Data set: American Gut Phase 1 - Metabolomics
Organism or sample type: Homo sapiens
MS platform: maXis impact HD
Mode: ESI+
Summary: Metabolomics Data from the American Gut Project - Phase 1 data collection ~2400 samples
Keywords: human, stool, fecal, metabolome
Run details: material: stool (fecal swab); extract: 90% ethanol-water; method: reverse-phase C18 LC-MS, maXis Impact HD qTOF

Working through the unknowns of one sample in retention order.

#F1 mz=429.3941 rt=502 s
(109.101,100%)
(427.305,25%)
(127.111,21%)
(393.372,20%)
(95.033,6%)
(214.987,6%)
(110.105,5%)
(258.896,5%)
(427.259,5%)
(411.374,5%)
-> Ion formula probably C26H53O4+. This scan alone may not settle the call.
Peak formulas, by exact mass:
- 393.372 C26H49O2+
- 127.111 C8H15O+
- 109.101 C8H13+
- 95.033 C2H7O4+

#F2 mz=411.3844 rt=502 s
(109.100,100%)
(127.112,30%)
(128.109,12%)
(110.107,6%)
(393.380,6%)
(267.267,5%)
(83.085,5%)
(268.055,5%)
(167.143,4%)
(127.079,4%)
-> Composition C26H51O3+; not identified further. This scan alone may not settle the call.
Chance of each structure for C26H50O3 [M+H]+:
- 4-(oxolan-2-yl)butan-2-yl octadecanoate, CCCCCCCCCCCCCCCCCC(=O)OC(C)CCC1CCCO1 (10%)
- octyl (Z,12R)-12-hydroxyoctadec-9-enoate, CCCCCCCCOC(=O)CCCCCCCC=CCC(O)CCCCCC (3%)
- none of these (87%)
Peak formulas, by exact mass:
- 267.267 C18H35O+
- 167.143 C11H19O+
- 127.112 C8H15O+
- 109.100 C8H13+
- 83.085 C6H11+

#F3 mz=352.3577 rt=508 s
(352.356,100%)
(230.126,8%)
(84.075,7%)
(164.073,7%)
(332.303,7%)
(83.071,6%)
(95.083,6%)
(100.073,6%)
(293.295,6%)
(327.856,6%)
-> Ion formula probably C23H46NO+. This scan alone may not settle the call.

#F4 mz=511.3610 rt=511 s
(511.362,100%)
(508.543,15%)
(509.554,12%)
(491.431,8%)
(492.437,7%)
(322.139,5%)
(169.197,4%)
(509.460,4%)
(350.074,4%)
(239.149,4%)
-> Ion formula probably C27H52NaO7+. This ion alone may not settle the call.

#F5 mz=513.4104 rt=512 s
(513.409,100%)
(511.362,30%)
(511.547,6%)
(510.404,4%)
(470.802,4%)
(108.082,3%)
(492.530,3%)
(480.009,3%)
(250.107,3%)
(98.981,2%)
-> Ion formula probably C28H58NaO6+. This ion alone may not settle the call.

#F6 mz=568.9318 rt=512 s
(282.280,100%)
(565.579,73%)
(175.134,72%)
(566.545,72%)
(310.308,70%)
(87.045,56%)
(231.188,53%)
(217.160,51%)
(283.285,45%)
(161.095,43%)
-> Unassigned.

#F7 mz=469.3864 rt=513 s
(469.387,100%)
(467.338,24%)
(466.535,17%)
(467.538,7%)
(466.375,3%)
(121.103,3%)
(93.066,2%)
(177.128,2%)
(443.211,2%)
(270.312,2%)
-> Ion formula probably C26H54NaO5+. This ion alone may not settle the call.

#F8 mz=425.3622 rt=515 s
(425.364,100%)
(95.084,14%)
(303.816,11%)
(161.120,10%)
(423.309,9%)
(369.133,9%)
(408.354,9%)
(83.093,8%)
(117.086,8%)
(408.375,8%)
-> Ion formula probably C26H49O4+. This scan alone may not settle the call.

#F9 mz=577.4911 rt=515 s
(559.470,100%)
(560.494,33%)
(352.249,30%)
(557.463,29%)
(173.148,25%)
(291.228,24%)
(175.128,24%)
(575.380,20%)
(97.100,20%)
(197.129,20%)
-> Low-mass fragments fit 97.100 C7H13+.

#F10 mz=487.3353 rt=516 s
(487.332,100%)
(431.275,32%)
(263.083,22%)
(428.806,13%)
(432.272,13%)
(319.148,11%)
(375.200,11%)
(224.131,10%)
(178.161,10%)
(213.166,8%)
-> Ion formula probably C30H48O3P+. This scan alone may not settle the call.

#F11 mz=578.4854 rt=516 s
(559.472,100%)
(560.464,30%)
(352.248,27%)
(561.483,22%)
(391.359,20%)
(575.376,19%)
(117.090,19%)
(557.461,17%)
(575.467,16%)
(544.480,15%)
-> Ion formula probably C36H65O5+. The selected precursor is its M+1 isotope peak.

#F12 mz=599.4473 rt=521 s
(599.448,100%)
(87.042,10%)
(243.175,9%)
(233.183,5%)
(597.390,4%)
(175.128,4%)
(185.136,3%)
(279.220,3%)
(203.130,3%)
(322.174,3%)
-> Ion formula probably C32H64NaO8+. This ion alone may not settle the call.

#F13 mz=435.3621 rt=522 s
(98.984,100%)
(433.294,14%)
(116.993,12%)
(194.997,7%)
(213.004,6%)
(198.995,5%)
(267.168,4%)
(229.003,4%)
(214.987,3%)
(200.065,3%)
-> Tentatively Tris(2-ethylhexyl)phosphate, CCCCC(CC)COP(=O)(OCC(CC)CCCC)OCC(CC)CCCC (C24H51O4P, [M+H]+). Class: Organic phosphoric acids and derivatives.
Chance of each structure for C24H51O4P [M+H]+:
- Tris(2-ethylhexyl)phosphate, CCCCC(CC)COP(=O)(OCC(CC)CCCC)OCC(CC)CCCC (64%)
- dodecyl dihexyl phosphate, CCCCCCCCCCCCOP(=O)(OCCCCCC)OCCCCCC (8%)
- trioctyl phosphate, CCCCCCCCOP(=O)(OCCCCCCCC)OCCCCCCCC (6%)
- didodecyl hydrogen phosphate, CCCCCCCCCCCCOP(=O)(O)OCCCCCCCCCCCC (3%)
- none of these (19%)
Peak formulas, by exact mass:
- 98.984 H4O4P+

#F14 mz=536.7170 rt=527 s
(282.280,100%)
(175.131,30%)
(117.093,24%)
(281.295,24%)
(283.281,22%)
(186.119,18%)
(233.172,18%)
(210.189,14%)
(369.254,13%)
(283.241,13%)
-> No annotation.

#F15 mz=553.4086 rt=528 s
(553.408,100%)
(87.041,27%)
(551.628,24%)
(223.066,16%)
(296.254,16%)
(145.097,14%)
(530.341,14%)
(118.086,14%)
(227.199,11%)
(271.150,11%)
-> Ion formula probably C30H58NaO7+. This scan alone may not settle the call.

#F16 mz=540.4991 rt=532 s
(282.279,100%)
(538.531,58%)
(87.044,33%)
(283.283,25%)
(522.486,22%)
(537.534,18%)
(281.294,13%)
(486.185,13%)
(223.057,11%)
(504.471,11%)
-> Composition C33H66NO4+; not identified further.

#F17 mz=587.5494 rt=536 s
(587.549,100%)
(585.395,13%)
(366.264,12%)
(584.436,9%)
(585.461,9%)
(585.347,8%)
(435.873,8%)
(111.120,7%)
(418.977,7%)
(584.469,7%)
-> Ion formula probably C36H72N2NaO2+. This ion alone may not settle the call.

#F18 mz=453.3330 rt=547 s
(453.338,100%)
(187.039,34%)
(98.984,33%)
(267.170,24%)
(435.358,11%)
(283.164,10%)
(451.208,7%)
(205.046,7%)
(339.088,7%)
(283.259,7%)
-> Ion formula probably C30H45O3+. This scan alone may not settle the call.

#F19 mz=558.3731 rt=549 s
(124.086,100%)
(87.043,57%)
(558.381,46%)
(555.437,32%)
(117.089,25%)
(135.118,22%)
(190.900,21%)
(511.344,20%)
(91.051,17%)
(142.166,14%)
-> Low-mass fragments fit 124.086 C6H10N3+.

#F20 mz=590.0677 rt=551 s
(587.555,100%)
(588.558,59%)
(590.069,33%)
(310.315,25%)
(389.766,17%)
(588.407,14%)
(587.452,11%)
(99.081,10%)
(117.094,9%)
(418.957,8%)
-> Reads as inorganic or metal-containing ion. This scan alone may not settle the call.

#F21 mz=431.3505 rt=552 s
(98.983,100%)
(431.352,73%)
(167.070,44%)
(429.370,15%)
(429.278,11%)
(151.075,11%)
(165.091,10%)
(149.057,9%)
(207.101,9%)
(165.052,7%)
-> Ion formula probably C28H47O3+. This scan alone may not settle the call.

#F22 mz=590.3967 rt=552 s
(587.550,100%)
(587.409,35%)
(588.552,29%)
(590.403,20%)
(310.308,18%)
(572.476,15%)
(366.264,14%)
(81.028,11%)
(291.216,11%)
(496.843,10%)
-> No annotation.

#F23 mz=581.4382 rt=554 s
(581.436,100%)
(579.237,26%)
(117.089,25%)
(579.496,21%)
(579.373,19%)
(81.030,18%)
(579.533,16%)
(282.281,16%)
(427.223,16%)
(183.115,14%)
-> Ion formula probably C32H62NaO7+. This ion alone may not settle the call.

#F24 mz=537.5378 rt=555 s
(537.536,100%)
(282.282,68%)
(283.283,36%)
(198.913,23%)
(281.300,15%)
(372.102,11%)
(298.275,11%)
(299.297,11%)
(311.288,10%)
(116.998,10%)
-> Ion formula probably C34H69N2O2+. This scan alone may not settle the call.

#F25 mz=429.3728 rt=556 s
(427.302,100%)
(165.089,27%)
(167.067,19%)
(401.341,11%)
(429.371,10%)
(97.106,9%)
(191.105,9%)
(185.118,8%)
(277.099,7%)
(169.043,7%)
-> Ion formula probably C29H49O2+. Some main peaks are unassigned, so the spectrum may be mixed.

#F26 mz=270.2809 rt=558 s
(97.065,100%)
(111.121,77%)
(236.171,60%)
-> Ion formula probably C17H36NO+. This scan alone may not settle the call.

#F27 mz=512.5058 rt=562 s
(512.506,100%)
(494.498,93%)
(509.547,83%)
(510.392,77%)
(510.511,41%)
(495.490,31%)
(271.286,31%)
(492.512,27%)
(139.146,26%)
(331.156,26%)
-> Composition C32H66NO3+; not identified further. This scan alone may not settle the call. Some main peaks are unassigned, so the spectrum may be mixed.

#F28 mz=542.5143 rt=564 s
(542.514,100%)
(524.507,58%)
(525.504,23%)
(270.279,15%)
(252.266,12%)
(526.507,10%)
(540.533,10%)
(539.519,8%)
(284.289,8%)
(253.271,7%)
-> Composition C33H68NO4+; not identified further.

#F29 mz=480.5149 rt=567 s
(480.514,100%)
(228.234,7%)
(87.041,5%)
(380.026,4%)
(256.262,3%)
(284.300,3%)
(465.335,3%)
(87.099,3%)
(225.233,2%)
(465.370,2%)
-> Ion formula probably C32H66NO+. This scan alone may not settle the call.

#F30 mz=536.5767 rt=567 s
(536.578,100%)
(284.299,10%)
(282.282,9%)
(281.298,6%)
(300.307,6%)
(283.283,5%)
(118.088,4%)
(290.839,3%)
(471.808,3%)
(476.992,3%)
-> Ion formula probably C36H74NO+. This scan alone may not settle the call.
